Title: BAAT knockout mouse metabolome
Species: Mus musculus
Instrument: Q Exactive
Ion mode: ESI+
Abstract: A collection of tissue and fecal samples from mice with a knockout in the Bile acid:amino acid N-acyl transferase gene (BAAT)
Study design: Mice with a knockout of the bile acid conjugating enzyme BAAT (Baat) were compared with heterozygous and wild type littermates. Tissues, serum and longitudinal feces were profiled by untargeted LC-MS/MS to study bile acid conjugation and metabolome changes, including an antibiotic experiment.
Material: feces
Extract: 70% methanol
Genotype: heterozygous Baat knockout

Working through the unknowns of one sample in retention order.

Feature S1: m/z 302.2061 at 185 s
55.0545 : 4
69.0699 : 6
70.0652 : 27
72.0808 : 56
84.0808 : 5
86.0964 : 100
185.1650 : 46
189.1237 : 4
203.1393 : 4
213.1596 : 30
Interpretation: Tentatively Ile-Val-Ala, CCC(C)C(N)C(=O)NC(C(=O)NC(C)C(=O)O)C(C)C or a related isomer (C14H27N3O4, [M+H]+). Estimated probability 0.51.
Candidates for C14H27N3O4 [M+H]+, with the chance of each: Ile-Val-Ala, CCC(C)C(N)C(=O)NC(C(=O)NC(C)C(=O)O)C(C)C: 0.24 | Val-Ile-Ala, CCC(C)C(NC(=O)C(N)C(C)C)C(=O)NC(C)C(=O)O: 0.04 | Leu-Val-Ala, CC(C)CC(N)C(=O)NC(C(=O)NC(C)C(=O)O)C(C)C: 0.03 | something else: 0.69
Peaks: m/z 69.0699 C5H9+ | m/z 70.0652 C4H8N+ | m/z 72.0808 C4H10N+ | m/z 84.0808 C5H10N+ | m/z 86.0964 C5H12N+ | m/z 185.1650 C10H21N2O+ | m/z 189.1237 C8H17N2O3+ | m/z 203.1393 C9H19N2O3+ (loss of C5H9NO) | m/z 213.1596 C11H21N2O2+ (loss of C3H7NO2)

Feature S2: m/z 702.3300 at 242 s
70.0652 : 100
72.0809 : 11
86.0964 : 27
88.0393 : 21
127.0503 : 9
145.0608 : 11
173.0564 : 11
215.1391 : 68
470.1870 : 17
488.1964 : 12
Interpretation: By mass alone: 145.0608 C5H9N2O3+, 127.0503 C5H7N2O2+, 88.0393 C3H6NO2+, 86.0964 C5H12N+, 72.0809 C4H10N+, 70.0652 C4H8N+.

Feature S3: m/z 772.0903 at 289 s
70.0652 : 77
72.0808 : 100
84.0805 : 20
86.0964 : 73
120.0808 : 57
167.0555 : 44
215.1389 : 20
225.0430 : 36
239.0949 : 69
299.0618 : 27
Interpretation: By mass alone: 120.0808 C8H10N+, 86.0964 C5H12N+, 84.0805 C5H10N+, 72.0808 C4H10N+, 70.0652 C4H8N+.

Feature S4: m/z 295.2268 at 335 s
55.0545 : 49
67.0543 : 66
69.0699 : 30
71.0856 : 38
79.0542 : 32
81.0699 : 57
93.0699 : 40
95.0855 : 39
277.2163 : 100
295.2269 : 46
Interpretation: Tentatively the lipid FA 18:3;O (C18H30O3, [M+H]+). Estimated probability 0.54.
Peaks: m/z 55.0545 C4H7+ | m/z 67.0543 C5H7+ | m/z 69.0699 C5H9+ | m/z 71.0856 C5H11+ | m/z 79.0542 C6H7+ | m/z 81.0699 C6H9+ | m/z 93.0699 C7H9+ | m/z 95.0855 C7H11+ | m/z 277.2163 C18H29O2+ (loss of H2O) | m/z 295.2269 precursor

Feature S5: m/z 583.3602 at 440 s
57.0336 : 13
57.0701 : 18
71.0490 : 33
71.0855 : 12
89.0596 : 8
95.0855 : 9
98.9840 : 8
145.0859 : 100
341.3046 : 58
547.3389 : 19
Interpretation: Best ion formula, uncertain: C28H56O10P+.
Peaks: m/z 57.0336 C3H5O+ | m/z 57.0701 C4H9+ | m/z 71.0490 C4H7O+ | m/z 71.0855 C5H11+ | m/z 89.0596 C4H9O2+ | m/z 95.0855 C7H11+ | m/z 98.9840 H4O4P+ | m/z 145.0859 C7H13O3+ | m/z 341.3046 C21H41O3+ | m/z 547.3389 C28H52O8P+ (loss of 2 H2O)

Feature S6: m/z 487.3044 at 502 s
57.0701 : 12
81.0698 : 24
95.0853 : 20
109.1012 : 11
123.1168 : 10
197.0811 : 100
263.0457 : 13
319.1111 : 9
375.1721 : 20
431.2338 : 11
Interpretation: Ion formula C29H43O6+; adduct and structure open. A better scan would help confirm this. Estimated probability 0.93.
Peaks: m/z 57.0701 C4H9+ | m/z 81.0698 C6H9+ | m/z 95.0853 C7H11+ | m/z 109.1012 C8H13+ | m/z 123.1168 C9H15+ | m/z 197.0811 C10H13O4+
